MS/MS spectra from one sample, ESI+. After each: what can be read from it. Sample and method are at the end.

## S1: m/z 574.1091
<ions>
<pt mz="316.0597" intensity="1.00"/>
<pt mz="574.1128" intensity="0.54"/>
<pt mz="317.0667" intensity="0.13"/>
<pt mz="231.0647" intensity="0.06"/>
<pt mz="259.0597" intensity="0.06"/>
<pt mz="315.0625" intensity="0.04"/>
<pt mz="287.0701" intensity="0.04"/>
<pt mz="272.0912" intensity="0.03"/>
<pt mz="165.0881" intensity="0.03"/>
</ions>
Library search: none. Candidate ion formulas, none certain: C31H21NNaO9+, score 0.25. Eluted at 5.5 min.

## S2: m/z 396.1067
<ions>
<pt mz="378.0961" intensity="1.00" ion="C21H16NO6+ (H2O lost)"/>
<pt mz="332.0909" intensity="0.99" ion="C20H14NO4+ (CH2O2 + H2O lost)"/>
<pt mz="259.0595" intensity="0.84" ion="C14H11O5+"/>
<pt mz="231.0647" intensity="0.45" ion="C13H11O4+"/>
<pt mz="334.1066" intensity="0.36" ion="C20H16NO4+ (CH2O3 lost)"/>
<pt mz="316.0959" intensity="0.31" ion="C20H14NO3+ (CH4O4 lost)"/>
<pt mz="360.0856" intensity="0.25" ion="C21H14NO5+ (2 H2O lost)"/>
<pt mz="396.1066" intensity="0.21" ion="C21H18NO7+ precursor"/>
<pt mz="203.0699" intensity="0.16" ion="C12H11O3+"/>
<pt mz="379.0998" intensity="0.14"/>
<pt mz="304.0957" intensity="0.14" ion="C19H14NO3+ (C2H4O4 lost)"/>
<pt mz="333.0942" intensity="0.14"/>
<pt mz="306.1118" intensity="0.11" ion="C19H16NO3+ (C2H2O4 lost)"/>
<pt mz="260.0627" intensity="0.07"/>
<pt mz="319.0828" intensity="0.07"/>
<pt mz="146.0234" intensity="0.07"/>
<pt mz="289.0727" intensity="0.06"/>
<pt mz="120.0442" intensity="0.06" ion="C7H6NO+"/>
<pt mz="318.0748" intensity="0.05" ion="C19H12NO4+ (C2H6O3 lost)"/>
<pt mz="335.1096" intensity="0.05"/>
<pt mz="336.0850" intensity="0.05" ion="C19H14NO5+ (C2H4O2 lost)"/>
<pt mz="317.1007" intensity="0.04"/>
</ions>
C21H18NO7+; most likely C21H17NO7 as [M+H]+. No structure assigned. Confidence 0.83. Eluted at 5.5 min.

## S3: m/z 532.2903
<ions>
<pt mz="156.1017" intensity="1.00" ion="C8H14NO2+"/>
<pt mz="400.2475" intensity="0.77" ion="C24H34NO4+"/>
<pt mz="338.2107" intensity="0.76" ion="C22H28NO2+"/>
<pt mz="145.1010" intensity="0.72" ion="C11H13+"/>
<pt mz="189.1270" intensity="0.68" ion="C13H17O+"/>
<pt mz="382.2369" intensity="0.65" ion="C24H32NO3+"/>
<pt mz="364.2263" intensity="0.60" ion="C24H30NO2+"/>
<pt mz="159.1165" intensity="0.59" ion="C12H15+"/>
<pt mz="182.1174" intensity="0.55" ion="C10H16NO2+"/>
<pt mz="212.1280" intensity="0.54" ion="C11H18NO3+"/>
<pt mz="260.1642" intensity="0.53" ion="C16H22NO2+"/>
<pt mz="496.2686" intensity="0.48" ion="C29H38NO6+ (2 H2O lost)"/>
<pt mz="329.2097" intensity="0.47" ion="C21H29O3+"/>
<pt mz="168.1017" intensity="0.46" ion="C9H14NO2+"/>
<pt mz="478.2573" intensity="0.41" ion="C29H36NO5+ (3 H2O lost)"/>
<pt mz="354.2420" intensity="0.40" ion="C23H32NO2+"/>
<pt mz="234.1484" intensity="0.37" ion="C14H20NO2+"/>
<pt mz="454.2914" intensity="0.36"/>
<pt mz="209.1321" intensity="0.34" ion="C16H17+"/>
<pt mz="171.1164" intensity="0.33" ion="C13H15+"/>
<pt mz="119.0853" intensity="0.32" ion="C9H11+"/>
<pt mz="187.1478" intensity="0.31" ion="C14H19+"/>
</ions>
C29H42NO8+; most likely C29H41NO8 as [M+H]+. No structure assigned. This ion alone may not settle the call. Confidence 0.79. Eluted at 5.5 min.

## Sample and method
Source: Alternaria
Instrument: Q Exactive
Study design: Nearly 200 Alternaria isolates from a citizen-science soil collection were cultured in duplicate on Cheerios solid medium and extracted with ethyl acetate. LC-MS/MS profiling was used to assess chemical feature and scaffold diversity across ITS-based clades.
Time: 3 weeks
Material: fungal culture extract
Extract: ethyl acetate
Method: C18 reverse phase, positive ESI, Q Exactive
Study: Chemical and Genetic Fungal Diversity
Repository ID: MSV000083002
